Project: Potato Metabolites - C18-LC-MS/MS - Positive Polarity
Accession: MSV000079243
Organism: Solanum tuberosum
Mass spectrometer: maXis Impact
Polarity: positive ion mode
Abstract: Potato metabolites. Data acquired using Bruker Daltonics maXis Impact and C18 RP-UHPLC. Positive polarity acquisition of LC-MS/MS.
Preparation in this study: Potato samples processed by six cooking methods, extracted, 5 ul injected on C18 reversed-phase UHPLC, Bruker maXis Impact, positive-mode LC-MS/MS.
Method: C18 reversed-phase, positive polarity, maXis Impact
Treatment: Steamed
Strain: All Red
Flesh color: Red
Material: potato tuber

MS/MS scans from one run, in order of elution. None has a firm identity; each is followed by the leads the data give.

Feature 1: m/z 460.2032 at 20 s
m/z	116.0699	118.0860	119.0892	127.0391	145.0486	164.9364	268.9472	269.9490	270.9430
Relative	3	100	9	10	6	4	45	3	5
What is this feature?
Ion formula probably C17H34NO13+. A better scan would help confirm this.
Annotated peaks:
  m/z 127.0391 C6H7O3+
  m/z 145.0486 C6H9O4+

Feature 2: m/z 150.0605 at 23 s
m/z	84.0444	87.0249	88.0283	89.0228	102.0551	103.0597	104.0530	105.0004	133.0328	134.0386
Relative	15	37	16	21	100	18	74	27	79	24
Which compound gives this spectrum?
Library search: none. No formula scored well. Losses from the precursor: NH3 to 133.0328. Low-mass fragments fit 102.0551 C4H8NO2+.

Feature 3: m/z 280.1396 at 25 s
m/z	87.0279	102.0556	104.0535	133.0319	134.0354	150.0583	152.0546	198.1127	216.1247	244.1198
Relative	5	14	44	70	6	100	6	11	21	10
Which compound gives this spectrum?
Ion formula probably C11H22NO7+. Some main peaks are unassigned, so the spectrum may be mixed.

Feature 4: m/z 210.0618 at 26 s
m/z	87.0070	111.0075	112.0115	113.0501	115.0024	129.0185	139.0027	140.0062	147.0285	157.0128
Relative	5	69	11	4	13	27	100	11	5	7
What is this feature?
[M+NH4]+ of C6H8O7, probably Citric acid, O=C(O)CC(O)(CC(=O)O)C(=O)O.
Annotated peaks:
  m/z 87.0070 C3H3O3+
  m/z 111.0075 C5H3O3+
  m/z 115.0024 C4H3O4+
  m/z 129.0185 C5H5O4+
  m/z 147.0285 C5H7O5+
  m/z 157.0128 C6H5O5+
Structure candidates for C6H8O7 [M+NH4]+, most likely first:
  Citric acid, O=C(O)CC(O)(CC(=O)O)C(=O)O: 78%
  not listed: 22%

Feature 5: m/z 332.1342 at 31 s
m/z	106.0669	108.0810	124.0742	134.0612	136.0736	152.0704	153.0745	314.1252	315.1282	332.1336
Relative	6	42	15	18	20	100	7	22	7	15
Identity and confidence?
[M+H]+ of C14H21NO8; a weak lead is Pyridoxine + O-Hex, Cc1ncc(COC2OC(CO)C(O)C(O)C2O)c(CO)c1O or something close to it.
Annotated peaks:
  m/z 108.0810 C7H10N+
  m/z 124.0742 C7H10NO+
  m/z 134.0612 C8H8NO+
  m/z 152.0704 C8H10NO2+
  m/z 314.1252 C14H20NO7+
  m/z 332.1336 precursor
Structure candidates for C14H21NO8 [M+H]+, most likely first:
  Pyridoxine + O-Hex, Cc1ncc(COC2OC(CO)C(O)C(O)C2O)c(CO)c1O: 23%
  Cc1ncc(COCC2OC(O)C(O)C(O)C2O)c(CO)c1O: 6%
  Cc1ncc(COC2(CO)OC(CO)C(O)C2O)c(CO)c1O: 4%
  not listed: 67%

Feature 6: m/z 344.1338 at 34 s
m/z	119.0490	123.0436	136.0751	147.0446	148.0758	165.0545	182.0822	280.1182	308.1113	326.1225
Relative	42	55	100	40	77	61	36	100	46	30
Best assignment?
Likely N-Fructosyl tyrosine, O=C(O)C(Cc1ccc(O)cc1)NCC1(O)OC(CO)C(O)C1O or a close isomer (C15H21NO8, [M+H]+).
Annotated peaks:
  m/z 119.0490 C8H7O+
  m/z 123.0436 C7H7O2+
  m/z 136.0751 C8H10NO+
  m/z 147.0446 C9H7O2+
  m/z 148.0758 C9H10NO+
  m/z 165.0545 C9H9O3+
  m/z 182.0822 C9H12NO3+
  m/z 280.1182 C14H18NO5+
  m/z 308.1113 C15H18NO6+
  m/z 326.1225 C15H20NO7+
Structure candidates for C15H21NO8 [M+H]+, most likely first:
  N-(1-deoxy-fructopyranos-1-yl)-tyrosine betaine, O=C(O)C(Cc1ccc(O)cc1)NCC1(O)OCC(O)C(O)C1O: 16%
  N-Fructosyl tyrosine, O=C(O)C(Cc1ccc(O)cc1)NCC1(O)OC(CO)C(O)C1O: 16%
  O=C(O)C(Cc1ccc(O)cc1)NCC(=O)C(O)C(O)C(O)CO: 4%
  not listed: 64%

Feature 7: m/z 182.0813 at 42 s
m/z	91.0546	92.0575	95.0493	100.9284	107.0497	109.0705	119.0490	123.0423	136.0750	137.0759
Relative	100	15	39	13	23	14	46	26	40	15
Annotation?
[M+H]+ of C9H11NO3; best candidate, uncertain: Tyrosine, NC(Cc1ccc(O)cc1)C(=O)O.
Annotated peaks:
  m/z 91.0546 C7H7+
  m/z 95.0493 C6H7O+
  m/z 107.0497 C7H7O+
  m/z 119.0490 C8H7O+
  m/z 136.0750 C8H10NO+
Structure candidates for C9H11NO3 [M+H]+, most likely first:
  Tyrosine, NC(Cc1ccc(O)cc1)C(=O)O: 59%
  not listed: 41%

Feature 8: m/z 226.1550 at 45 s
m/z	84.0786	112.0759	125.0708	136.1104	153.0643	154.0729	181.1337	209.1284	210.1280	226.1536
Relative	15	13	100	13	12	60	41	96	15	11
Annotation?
Likely formula C11H19N3O2 ([M+H]+, ion C11H20N3O2+).
Annotated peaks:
  m/z 112.0759 C6H10NO+
  m/z 125.0708 C6H9N2O+
  m/z 153.0643 C7H9N2O2+
  m/z 181.1337 C10H17N2O+
  m/z 209.1284 C11H17N2O2+
  m/z 226.1536 precursor
Structure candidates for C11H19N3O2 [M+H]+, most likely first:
  NCCCCC1NC(=O)C2CCCN2C1=O: 39%
  not listed: 61%

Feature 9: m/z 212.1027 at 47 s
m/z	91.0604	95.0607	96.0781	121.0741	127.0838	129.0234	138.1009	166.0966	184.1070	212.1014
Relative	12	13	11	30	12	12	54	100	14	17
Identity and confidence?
Likely formula C9H13N3O3 ([M+H]+, ion C9H14N3O3+).
Annotated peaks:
  m/z 95.0607 C5H7N2+
  m/z 166.0966 C8H12N3O+
  m/z 184.1070 C8H14N3O2+
  m/z 212.1014 precursor

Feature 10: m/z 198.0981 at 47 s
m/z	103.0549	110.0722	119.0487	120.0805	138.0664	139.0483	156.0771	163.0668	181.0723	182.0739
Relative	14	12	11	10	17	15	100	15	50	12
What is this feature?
[M+H]+ of C7H11N5O2; best candidate, uncertain: Cn1c(CO)cnc(NC(=N)N)c1=O.
Annotated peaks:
  m/z 110.0722 C5H8N3+
  m/z 138.0664 C6H8N3O+
  m/z 156.0771 C6H10N3O2+
  m/z 181.0723 C7H9N4O2+
Structure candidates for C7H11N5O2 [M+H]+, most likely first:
  Cn1c(CO)cnc(NC(=N)N)c1=O: 68%
  not listed: 32%

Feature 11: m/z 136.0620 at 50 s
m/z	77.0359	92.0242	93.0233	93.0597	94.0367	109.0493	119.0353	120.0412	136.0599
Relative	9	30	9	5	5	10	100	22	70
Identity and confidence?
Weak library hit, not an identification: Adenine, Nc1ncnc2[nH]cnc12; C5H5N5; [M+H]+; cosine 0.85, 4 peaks. No formula scored well. Losses from the precursor: NH3 to 119.0353.

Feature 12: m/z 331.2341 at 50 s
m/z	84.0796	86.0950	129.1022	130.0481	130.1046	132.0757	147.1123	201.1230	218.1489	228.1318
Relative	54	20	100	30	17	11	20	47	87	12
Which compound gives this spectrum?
[M+H]+ of C15H30N4O4; a weak lead is Lys-Leu-Ala, CC(C)CC(NC(=O)C(N)CCCCN)C(=O)NC(C)C(=O)O or something close to it.
Annotated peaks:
  m/z 84.0796 C5H10N+
  m/z 86.0950 C5H12N+
  m/z 132.0757 C4H10N3O2+
  m/z 147.1123 C6H15N2O2+
  m/z 201.1230 C9H17N2O3+
  m/z 218.1489 C9H20N3O3+

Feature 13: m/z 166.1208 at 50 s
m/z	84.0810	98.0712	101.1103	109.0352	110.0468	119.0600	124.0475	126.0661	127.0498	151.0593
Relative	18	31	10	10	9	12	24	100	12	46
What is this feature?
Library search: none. No formula scored well. Low-mass fragments fit 84.0810 C5H10N+.

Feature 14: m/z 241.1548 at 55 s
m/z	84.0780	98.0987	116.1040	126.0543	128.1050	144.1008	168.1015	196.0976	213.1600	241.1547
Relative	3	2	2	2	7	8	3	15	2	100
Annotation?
Ion formula probably C12H21N2O3+.
Annotated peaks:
  m/z 126.0543 C6H8NO2+
  m/z 144.1008 C7H14NO2+
  m/z 168.1015 C9H14NO2+
  m/z 196.0976 C10H14NO3+
  m/z 213.1600 C11H21N2O2+
  m/z 241.1547 precursor

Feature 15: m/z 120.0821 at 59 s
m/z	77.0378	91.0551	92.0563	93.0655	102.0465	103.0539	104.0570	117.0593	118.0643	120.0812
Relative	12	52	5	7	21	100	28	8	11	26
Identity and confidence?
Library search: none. No formula scored well. Low-mass fragments fit 103.0539 C8H7+, 91.0551 C7H7+.

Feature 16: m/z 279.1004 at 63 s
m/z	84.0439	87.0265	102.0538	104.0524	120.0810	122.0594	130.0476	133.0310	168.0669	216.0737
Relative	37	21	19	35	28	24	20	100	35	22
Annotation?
Likely gamma-Glutamylmethionine, CSCCC(NC(=O)CCC(N)C(=O)O)C(=O)O or a close isomer (C10H18N2O5S, [M+H]+).
Annotated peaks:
  m/z 84.0439 C4H6NO+
  m/z 87.0265 C4H7S+
  m/z 102.0538 C4H8NO2+
  m/z 104.0524 C4H10NS+
  m/z 122.0594 C7H8NO+
  m/z 133.0310 C5H9O2S+
Structure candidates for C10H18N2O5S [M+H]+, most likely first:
  gamma-Glutamylmethionine, CSCCC(NC(=O)CCC(N)C(=O)O)C(=O)O: 45%
  not listed: 55%

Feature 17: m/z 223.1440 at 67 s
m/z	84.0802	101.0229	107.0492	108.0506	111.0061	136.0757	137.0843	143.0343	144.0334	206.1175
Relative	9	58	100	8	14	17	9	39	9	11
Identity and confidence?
Ion formula probably C12H19N2O2+.
Annotated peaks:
  m/z 84.0802 C5H10N+
  m/z 107.0492 C7H7O+
  m/z 136.0757 C8H10NO+
  m/z 206.1175 C12H16NO2+

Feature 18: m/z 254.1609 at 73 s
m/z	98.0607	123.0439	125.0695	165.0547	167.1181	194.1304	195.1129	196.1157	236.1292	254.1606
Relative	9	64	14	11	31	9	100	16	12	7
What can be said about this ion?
[M+H]+ of C11H19N5O2; a weak lead is Verpacamide A, NC(N)=NCCCC1NC(=O)C2CCCN2C1=O or something close to it.
Annotated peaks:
  m/z 98.0607 C5H8NO+
  m/z 123.0439 C7H7O2+
  m/z 167.1181 C9H15N2O+
  m/z 195.1129 C10H15N2O2+
  m/z 254.1606 precursor
Structure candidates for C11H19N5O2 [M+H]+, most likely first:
  Verpacamide A, NC(N)=NCCCC1NC(=O)C2CCCN2C1=O: 62%
  not listed: 38%

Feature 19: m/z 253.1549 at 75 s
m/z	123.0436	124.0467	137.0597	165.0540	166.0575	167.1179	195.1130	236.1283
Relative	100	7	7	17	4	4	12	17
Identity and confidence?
[M+H]+ of C13H20N2O3, probably N-(4-aminobutyl)-3-(3,4-dihydroxyphenyl)propanimidic acid, NCCCCNC(=O)CCc1ccc(O)c(O)c1.
Annotated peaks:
  m/z 123.0436 C7H7O2+
  m/z 137.0597 C8H9O2+
  m/z 165.0540 C9H9O3+
  m/z 195.1130 C10H15N2O2+
  m/z 236.1283 C13H18NO3+
Structure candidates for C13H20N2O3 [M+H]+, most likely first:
  N-(4-aminobutyl)-3-(3,4-dihydroxyphenyl)propanimidic acid, NCCCCNC(=O)CCc1ccc(O)c(O)c1: 71%
  not listed: 29%

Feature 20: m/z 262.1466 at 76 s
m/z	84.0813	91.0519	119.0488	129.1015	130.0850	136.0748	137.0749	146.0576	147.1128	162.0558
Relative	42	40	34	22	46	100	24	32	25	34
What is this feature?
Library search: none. No formula scored well. Low-mass fragments fit 84.0813 C5H10N+.

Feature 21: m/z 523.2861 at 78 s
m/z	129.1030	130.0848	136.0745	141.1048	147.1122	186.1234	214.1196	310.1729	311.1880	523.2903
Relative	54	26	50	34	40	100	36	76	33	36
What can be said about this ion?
Likely formula C24H38N6O7 ([M+H]+, ion C24H39N6O7+). A better scan would help confirm this.
Annotated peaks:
  m/z 136.0745 C8H10NO+
  m/z 147.1122 C6H15N2O2+
  m/z 186.1234 C8H16N3O2+
  m/z 214.1196 C9H16N3O3+
  m/z 310.1729 C10H24N5O6+
  m/z 311.1880 C18H23N4O+
  m/z 523.2903 precursor
Structure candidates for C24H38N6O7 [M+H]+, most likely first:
  CC(C)C(NC(=O)C(N)CC(N)=O)C(=O)NC(Cc1ccc(O)cc1)C(=O)NC(CCCCN)C(=O)O (in silico): 17%
  not listed: 83%

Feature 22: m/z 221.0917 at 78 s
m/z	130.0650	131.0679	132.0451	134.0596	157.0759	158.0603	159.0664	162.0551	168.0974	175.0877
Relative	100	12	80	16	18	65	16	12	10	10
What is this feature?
[M+H]+ of C11H12N2O3; best candidate, uncertain: Oxindolylalanine, NC(CC1C(=O)Nc2ccccc21)C(=O)O.
Annotated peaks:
  m/z 130.0650 C9H8N+
  m/z 132.0451 C8H6NO+
  m/z 134.0596 C8H8NO+
  m/z 157.0759 C10H9N2+
  m/z 158.0603 C10H8NO+
  m/z 162.0551 C9H8NO2+
  m/z 175.0877 C10H11N2O+
Structure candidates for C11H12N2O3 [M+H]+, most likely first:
  Oxindolylalanine, NC(CC1C(=O)Nc2ccccc21)C(=O)O: 65%
  2-amino-3-(3-hydroxyindol-3-yl)propanoic acid, NC(CC1(O)C=Nc2ccccc21)C(=O)O: 5%
  O=C(O)C1CC2c3ccccc3NOC2N1: 3%
  not listed: 27%

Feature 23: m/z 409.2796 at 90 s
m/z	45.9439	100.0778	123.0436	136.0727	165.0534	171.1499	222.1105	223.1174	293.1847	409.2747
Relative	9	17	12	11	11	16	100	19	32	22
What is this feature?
Likely formula C21H36N4O4 ([M+H]+, ion C21H37N4O4+). Class: Phenols. A better scan would help confirm this.
Annotated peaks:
  m/z 123.0436 C7H7O2+
  m/z 171.1499 C9H19N2O+
  m/z 223.1174 C10H15N4O2+
  m/z 293.1847 C16H25N2O3+
Structure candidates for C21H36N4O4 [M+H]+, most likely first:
  CC(=O)NCCCNCCCCNCCCNC(=O)CCc1ccc(O)c(O)c1 (in silico): 18%
  not listed: 82%

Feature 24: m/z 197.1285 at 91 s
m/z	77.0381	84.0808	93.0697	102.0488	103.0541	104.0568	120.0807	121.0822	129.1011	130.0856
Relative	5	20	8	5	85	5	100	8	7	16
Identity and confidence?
[M+NH4]+ of C10H13NO2; a weak lead is Methyl l-phenylalaninate, COC(=O)C(N)Cc1ccccc1 or something close to it.
Annotated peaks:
  m/z 77.0381 C6H5+
  m/z 84.0808 C5H10N+
  m/z 93.0697 C7H9+
  m/z 103.0541 C8H7+
  m/z 130.0856 C6H12NO2+
Structure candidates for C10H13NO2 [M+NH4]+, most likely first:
  Methyl l-phenylalaninate, COC(=O)C(N)Cc1ccccc1: 41%
  N-(2-hydroxy-2-phenylethyl)acetamide, CC(=O)NCC(O)c1ccccc1: 4%
  not listed: 55%

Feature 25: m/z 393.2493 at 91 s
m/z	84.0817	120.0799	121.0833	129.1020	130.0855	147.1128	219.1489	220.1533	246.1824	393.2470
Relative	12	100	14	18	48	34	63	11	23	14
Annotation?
[M+H]+ of C20H32N4O4; a weak lead is phenylalanylvalyllysine, CC(C)C(NC(=O)C(N)Cc1ccccc1)C(=O)NC(CCCCN)C(=O)O or something close to it. Class: Polypeptides.
Annotated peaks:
  m/z 84.0817 C5H10N+
  m/z 130.0855 C6H12NO2+
  m/z 147.1128 C6H15N2O2+
  m/z 219.1489 C13H19N2O+
  m/z 393.2470 precursor
Structure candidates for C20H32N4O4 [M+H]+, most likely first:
  phenylalanylvalyllysine, CC(C)C(NC(=O)C(N)Cc1ccccc1)C(=O)NC(CCCCN)C(=O)O: 62%
  not listed: 38%

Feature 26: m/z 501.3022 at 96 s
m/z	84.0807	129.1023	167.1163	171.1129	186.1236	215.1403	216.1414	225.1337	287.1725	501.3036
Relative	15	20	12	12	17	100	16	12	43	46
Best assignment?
Likely formula C22H40N6O7 ([M+H]+, ion C22H41N6O7+).
Annotated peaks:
  m/z 84.0807 C5H10N+
  m/z 171.1129 C8H15N2O2+
  m/z 186.1236 C8H16N3O2+
  m/z 215.1403 C10H19N2O3+
  m/z 501.3036 precursor

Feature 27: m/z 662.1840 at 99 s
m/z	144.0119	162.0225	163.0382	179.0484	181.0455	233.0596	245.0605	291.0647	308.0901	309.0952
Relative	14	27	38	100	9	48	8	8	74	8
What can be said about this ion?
Likely formula C26H35N3O15S ([M+H]+, ion C26H36N3O15S+).
Annotated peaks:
  m/z 144.0119 C5H6NO2S+
  m/z 162.0225 C5H8NO3S+
  m/z 163.0382 C9H7O3+
  m/z 181.0455 C4H9N2O6+

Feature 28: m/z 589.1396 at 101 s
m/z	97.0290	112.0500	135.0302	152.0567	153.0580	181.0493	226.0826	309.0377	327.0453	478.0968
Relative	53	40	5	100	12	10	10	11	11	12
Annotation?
[M+H]+ of C19H25N8O12P; a weak lead is Nc1ccn(C2OC(COP(=O)(O)OC3C(CO)OC(n4cnc5c(=O)[nH]c(N)nc54)C3O)C(O)C2O)c(=O)n1 or something close to it.
Annotated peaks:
  m/z 97.0290 C5H5O2+
  m/z 112.0500 C4H6N3O+
  m/z 135.0302 C5H3N4O+
  m/z 152.0567 C5H6N5O+
Structure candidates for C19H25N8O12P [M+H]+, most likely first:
  Nc1ccn(C2OC(COP(=O)(O)OC3C(CO)OC(n4cnc5c(=O)[nH]c(N)nc54)C3O)C(O)C2O)c(=O)n1: 14%
  N=c1ccn(C2OC(CO)C(O)C2OP(=O)(O)OCC2OC(n3cnc4c(O)nc(=N)[nH]c43)C(O)C2O)c(O)n1: 12%
  Nc1ccn(C2OC(CO)C(OP(=O)(O)OCC3OC(n4cnc5c(=O)[nH]c(N)nc54)C(O)C3O)C2O)c(=O)n1: 6%
  not listed: 68%

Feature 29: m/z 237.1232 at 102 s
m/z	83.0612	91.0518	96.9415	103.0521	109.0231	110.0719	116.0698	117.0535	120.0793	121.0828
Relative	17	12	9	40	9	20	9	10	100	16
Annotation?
Likely formula C12H16N2O3 ([M+H]+, ion C12H17N2O3+).
Annotated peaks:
  m/z 83.0612 C4H7N2+
  m/z 116.0698 C5H10NO2+
  m/z 117.0535 C5H9O3+

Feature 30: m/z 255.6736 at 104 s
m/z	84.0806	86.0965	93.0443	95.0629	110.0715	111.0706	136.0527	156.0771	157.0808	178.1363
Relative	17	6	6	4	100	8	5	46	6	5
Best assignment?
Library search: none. No formula scored well.
